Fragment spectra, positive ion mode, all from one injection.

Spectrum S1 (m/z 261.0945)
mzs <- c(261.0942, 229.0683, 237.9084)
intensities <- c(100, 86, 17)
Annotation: Ion formula probably C9H18NaO7+. Another ion of the same compound would help confirm this. (p = 0.78). It comes off at 0.4 min.
Assigned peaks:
261.0942 precursor
229.0683 C8H14NaO6+ loss of CH4O

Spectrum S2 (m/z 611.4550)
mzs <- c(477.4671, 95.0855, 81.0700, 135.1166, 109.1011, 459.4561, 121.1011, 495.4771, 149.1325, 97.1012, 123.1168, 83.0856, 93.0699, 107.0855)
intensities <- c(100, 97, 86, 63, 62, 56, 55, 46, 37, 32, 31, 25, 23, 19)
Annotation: Fragments with one fitting formula: 149.1325 C11H17+, 135.1166 C10H15+, 123.1168 C9H15+, 121.1011 C9H13+, 109.1011 C8H13+, 107.0855 C8H11+, 97.1012 C7H13+, 95.0855 C7H11+, 93.0699 C7H9+, 83.0856 C6H11+, 81.0700 C6H9+. Ranked ion formulas (unconfirmed): C34H64N2O5P+ (score 0.10, explains 100%). It comes off at 4.7 min.

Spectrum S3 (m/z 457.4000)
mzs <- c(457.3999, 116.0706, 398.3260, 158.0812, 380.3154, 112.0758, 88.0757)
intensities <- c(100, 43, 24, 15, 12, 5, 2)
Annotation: Ion formula C26H53N2O4+; adduct and structure open. A better scan would help confirm this. (p = 0.97). It comes off at 4.8 min.
Assigned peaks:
457.3999 precursor
398.3260 C23H44NO4+ loss of C3H9N
380.3154 C23H42NO3+ loss of C3H11NO
158.0812 C7H12NO3+
116.0706 C5H10NO2+
112.0758 C6H10NO+
88.0757 C4H10NO+

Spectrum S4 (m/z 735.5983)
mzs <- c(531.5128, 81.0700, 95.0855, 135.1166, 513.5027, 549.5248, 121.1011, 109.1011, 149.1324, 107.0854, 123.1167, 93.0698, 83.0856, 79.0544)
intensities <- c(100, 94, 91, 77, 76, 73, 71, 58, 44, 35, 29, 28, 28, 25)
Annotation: Fragments with one fitting formula: 149.1324 C11H17+, 135.1166 C10H15+, 123.1167 C9H15+, 121.1011 C9H13+, 109.1011 C8H13+, 107.0854 C8H11+, 95.0855 C7H11+, 93.0698 C7H9+, 83.0856 C6H11+, 81.0700 C6H9+, 79.0544 C6H7+. It comes off at 5.0 min.

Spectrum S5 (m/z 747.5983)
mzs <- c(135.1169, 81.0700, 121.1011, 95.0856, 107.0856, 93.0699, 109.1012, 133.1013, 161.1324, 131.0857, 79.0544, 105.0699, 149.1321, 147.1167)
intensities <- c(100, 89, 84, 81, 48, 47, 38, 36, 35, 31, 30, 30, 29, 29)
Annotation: Ranked ion formulas (unconfirmed): C42H83O10+ (score 0.81, explains 92%). Top candidate: [M+H]+ of C42H82O10. Assuming C42H83O10+: main product ions: 161.1324 C12H17+, 149.1321 C11H17+, 147.1167 C11H15+, 135.1169 C10H15+, 133.1013 C10H13+, 131.0857 C10H11+, 121.1011 C9H13+, 109.1012 C8H13+, 107.0856 C8H11+, 105.0699 C8H9+, 95.0856 C7H11+, 93.0699 C7H9+, 81.0700 C6H9+, 79.0544 C6H7+. It comes off at 5.2 min.

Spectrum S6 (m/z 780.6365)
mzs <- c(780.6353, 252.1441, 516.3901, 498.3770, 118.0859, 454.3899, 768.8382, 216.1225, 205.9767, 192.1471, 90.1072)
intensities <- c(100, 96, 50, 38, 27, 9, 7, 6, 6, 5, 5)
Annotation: Ion formula probably C46H86NO8+. (p = 0.62). It comes off at 7.0 min.
Assigned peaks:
780.6353 precursor
516.3901 C28H54NO7+
498.3770 C28H52NO6+
454.3899 C27H52NO4+
252.1441 C10H22NO6+
216.1225 C10H18NO4+
118.0859 C5H12NO2+

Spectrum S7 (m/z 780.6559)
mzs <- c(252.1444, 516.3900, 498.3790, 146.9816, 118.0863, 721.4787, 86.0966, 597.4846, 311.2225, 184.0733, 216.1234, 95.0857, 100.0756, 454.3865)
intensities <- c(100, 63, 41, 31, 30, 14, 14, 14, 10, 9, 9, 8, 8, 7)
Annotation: Fragments with one fitting formula: 118.0863 C5H12NO2+, 100.0756 C5H10NO+, 95.0857 C7H11+, 86.0966 C5H12N+. It comes off at 7.8 min.

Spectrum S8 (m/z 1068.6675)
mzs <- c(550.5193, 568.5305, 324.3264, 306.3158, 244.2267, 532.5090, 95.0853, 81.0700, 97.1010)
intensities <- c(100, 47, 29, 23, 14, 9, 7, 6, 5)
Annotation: Fragments with one fitting formula: 95.0853 C7H11+, 81.0700 C6H9+. It comes off at 8.2 min.

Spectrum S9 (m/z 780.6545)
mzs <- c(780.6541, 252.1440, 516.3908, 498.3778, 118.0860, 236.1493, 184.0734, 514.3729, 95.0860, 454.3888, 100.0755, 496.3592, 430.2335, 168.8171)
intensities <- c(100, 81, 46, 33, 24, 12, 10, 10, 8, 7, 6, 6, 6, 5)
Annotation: Fragments with one fitting formula: 118.0860 C5H12NO2+, 100.0755 C5H10NO+, 95.0860 C7H11+. It comes off at 9.7 min.

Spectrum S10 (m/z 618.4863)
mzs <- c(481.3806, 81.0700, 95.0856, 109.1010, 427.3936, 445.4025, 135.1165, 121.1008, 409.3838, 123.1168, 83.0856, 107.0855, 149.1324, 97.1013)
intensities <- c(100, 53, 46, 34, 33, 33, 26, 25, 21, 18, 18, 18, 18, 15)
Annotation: Fragments with one fitting formula: 149.1324 C11H17+, 135.1165 C10H15+, 123.1168 C9H15+, 121.1008 C9H13+, 109.1010 C8H13+, 107.0855 C8H11+, 97.1013 C7H13+, 95.0856 C7H11+, 83.0856 C6H11+, 81.0700 C6H9+. It comes off at 10.3 min.

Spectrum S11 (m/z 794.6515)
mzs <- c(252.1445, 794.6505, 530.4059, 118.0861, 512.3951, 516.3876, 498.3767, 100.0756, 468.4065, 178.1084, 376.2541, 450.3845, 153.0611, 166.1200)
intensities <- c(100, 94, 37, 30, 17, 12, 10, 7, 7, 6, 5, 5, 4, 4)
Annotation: Ion formula probably C47H88NO8+. (p = 0.56). It comes off at 11.1 min.
Assigned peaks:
794.6505 precursor
530.4059 C29H56NO7+
516.3876 C28H54NO7+
512.3951 C29H54NO6+
468.4065 C28H54NO4+
252.1445 C10H22NO6+
118.0861 C5H12NO2+
100.0756 C5H10NO+

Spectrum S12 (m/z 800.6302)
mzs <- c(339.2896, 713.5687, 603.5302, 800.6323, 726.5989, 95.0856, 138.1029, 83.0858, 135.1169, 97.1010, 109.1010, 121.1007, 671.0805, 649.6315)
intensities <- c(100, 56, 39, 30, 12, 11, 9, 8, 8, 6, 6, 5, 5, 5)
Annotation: Fragments with one fitting formula: 138.1029 C7H12N3+, 135.1169 C10H15+, 121.1007 C9H13+, 109.1010 C8H13+, 97.1010 C7H13+, 95.0856 C7H11+, 83.0858 C6H11+. It comes off at 11.9 min.

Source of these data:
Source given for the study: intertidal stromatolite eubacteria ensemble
Mass spectrometer: Q Exactive
Study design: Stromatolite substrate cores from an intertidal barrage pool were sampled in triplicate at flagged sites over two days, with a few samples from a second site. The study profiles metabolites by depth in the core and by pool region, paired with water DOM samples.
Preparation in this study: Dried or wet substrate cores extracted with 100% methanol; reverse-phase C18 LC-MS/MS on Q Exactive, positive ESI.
Setting: Lower of pool
Core depth: bottom
Extract: methanol (100%)
Time: day 1
Material: stromatolite substrate core
Method: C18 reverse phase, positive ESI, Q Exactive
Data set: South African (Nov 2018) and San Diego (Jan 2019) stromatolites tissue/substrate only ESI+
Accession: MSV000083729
